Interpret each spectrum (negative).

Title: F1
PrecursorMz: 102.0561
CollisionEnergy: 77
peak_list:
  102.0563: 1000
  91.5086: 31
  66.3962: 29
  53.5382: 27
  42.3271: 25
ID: The ion is C4H8NO2-. A better scan would help confirm this. tR 687 s.

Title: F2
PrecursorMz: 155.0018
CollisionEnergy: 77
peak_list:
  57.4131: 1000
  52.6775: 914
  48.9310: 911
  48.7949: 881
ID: Best ion formula, uncertain: C3H7O5S-. A better scan would help confirm this. Some main peaks are unassigned, so the spectrum may be mixed. tR 688 s.

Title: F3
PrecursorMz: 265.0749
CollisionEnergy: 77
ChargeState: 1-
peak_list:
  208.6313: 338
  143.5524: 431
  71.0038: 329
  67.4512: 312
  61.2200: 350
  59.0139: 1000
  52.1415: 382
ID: Best ion formula, uncertain: C10H17O6S-. A better scan would help confirm this. Some main peaks are unassigned, so the spectrum may be mixed. tR 688 s.

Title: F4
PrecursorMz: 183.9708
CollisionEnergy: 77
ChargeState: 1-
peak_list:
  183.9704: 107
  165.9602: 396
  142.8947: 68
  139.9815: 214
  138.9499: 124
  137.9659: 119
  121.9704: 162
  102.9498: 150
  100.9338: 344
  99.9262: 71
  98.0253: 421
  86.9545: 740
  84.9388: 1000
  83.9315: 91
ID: Reads as inorganic or metal-containing ion. tR 689 s.

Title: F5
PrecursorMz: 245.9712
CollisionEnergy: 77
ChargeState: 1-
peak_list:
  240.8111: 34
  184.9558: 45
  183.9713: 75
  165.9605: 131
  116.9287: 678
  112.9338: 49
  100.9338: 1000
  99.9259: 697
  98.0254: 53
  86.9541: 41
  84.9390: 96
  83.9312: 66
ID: Reads as inorganic or metal-containing ion. tR 689 s.

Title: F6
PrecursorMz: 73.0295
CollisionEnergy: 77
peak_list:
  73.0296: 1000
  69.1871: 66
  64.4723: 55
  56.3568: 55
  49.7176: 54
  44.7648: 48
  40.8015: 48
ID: The ion is C3H5O2-. A better scan would help confirm this. tR 689 s.

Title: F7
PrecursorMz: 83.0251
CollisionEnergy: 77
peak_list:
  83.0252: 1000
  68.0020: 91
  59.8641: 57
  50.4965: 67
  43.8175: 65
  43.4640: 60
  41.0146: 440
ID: Precursor loses C2H2O to 41.0146. Likely formula C3H4N2O ([M-H]-, ion C3H3N2O-). tR 689 s.
Structure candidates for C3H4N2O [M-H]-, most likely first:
- N-cyanoacetamide, CC(=O)NC#N: 43%
- something else: 57%

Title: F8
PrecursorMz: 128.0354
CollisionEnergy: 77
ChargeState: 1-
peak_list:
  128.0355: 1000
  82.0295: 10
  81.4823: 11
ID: Precursor loses CH2O2 to 82.0295. The ion is C5H6NO3-. A better scan would help confirm this. tR 690 s.

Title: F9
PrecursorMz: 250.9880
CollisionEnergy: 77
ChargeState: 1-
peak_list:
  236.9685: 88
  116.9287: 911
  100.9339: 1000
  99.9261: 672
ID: Reads as inorganic or metal-containing ion. tR 690 s.

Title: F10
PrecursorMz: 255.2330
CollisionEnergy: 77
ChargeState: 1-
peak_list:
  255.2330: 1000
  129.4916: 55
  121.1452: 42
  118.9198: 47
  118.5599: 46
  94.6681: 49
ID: Best ion formula, uncertain: C16H31O2-. A better scan would help confirm this. tR 690 s.

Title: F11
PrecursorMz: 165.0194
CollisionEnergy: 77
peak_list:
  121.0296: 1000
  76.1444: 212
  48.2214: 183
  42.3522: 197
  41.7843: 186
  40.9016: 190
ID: Precursor loses CO2 to 121.0296. Likely formula C8H6O4 ([M-H]-, ion C8H5O4-). A better scan would help confirm this. tR 690 s.

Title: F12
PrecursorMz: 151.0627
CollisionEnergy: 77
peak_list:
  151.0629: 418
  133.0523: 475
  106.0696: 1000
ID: Precursor loses H2O to 133.0523. Best ion formula, uncertain: C6H7N4O-. A better scan would help confirm this. Some main peaks are unassigned, so the spectrum may be mixed. tR 690 s.

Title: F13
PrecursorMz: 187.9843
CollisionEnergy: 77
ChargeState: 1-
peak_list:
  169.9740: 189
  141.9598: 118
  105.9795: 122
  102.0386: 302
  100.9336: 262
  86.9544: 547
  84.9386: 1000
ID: Reads as inorganic or metal-containing ion. tR 690 s.

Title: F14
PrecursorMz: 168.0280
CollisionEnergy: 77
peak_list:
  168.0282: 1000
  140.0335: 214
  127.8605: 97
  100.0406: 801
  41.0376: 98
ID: Precursor loses CO to 140.0335. Likely glutamic acid, NC(CCC(=O)O)C(=O)O (C5H9NO4, [M+Na-2H]-). Another ion of the same compound would help confirm this. tR 690 s.

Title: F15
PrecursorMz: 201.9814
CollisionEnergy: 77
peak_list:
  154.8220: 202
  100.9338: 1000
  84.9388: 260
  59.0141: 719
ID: Reads as inorganic or metal-containing ion. tR 690 s.

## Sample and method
Mass spectrometer: Thermo Orbitrap Exploris 240
Run type: pooled QC
This injection: material: Bacterial cells
Title: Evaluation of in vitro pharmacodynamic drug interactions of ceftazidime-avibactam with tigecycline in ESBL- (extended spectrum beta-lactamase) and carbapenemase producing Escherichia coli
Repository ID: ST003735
